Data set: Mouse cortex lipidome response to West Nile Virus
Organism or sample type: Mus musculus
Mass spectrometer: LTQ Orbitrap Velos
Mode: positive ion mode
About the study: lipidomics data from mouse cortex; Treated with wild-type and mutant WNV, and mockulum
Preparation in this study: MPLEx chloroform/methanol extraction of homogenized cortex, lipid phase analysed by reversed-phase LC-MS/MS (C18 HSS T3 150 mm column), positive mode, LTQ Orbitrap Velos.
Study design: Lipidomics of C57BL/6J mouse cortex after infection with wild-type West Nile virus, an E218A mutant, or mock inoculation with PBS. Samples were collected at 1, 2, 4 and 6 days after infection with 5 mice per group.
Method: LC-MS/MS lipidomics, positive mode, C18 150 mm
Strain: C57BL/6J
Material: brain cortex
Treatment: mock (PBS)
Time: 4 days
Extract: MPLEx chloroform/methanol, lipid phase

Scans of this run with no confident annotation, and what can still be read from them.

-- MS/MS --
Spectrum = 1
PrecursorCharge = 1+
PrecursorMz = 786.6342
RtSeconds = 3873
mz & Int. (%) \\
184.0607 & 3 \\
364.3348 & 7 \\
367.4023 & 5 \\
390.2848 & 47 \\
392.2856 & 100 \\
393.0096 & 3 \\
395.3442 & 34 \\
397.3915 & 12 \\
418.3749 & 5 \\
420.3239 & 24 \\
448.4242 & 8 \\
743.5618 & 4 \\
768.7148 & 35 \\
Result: Best ion formula, uncertain: C45H89NO7P+.

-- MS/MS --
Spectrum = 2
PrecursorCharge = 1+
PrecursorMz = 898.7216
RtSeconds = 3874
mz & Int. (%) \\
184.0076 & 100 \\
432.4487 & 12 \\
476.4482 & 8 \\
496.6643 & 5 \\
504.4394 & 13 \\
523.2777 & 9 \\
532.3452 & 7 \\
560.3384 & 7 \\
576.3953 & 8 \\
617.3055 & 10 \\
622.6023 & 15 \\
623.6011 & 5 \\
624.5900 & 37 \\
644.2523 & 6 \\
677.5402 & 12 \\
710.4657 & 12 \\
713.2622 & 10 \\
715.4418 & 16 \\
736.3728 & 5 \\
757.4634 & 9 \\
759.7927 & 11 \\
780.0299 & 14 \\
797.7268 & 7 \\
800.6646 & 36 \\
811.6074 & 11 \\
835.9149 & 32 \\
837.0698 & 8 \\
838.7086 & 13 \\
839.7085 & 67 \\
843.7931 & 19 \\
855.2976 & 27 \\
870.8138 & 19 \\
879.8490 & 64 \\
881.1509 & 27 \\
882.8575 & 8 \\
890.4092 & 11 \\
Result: Best ion formula, uncertain: C52H101NO8P+. This scan alone may not settle the call.

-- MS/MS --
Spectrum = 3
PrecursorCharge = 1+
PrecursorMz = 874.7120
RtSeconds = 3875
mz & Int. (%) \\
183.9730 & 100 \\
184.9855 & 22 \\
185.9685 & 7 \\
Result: Best ion formula, uncertain: C50H99NO8P+. The selected precursor is its M+2 isotope peak.
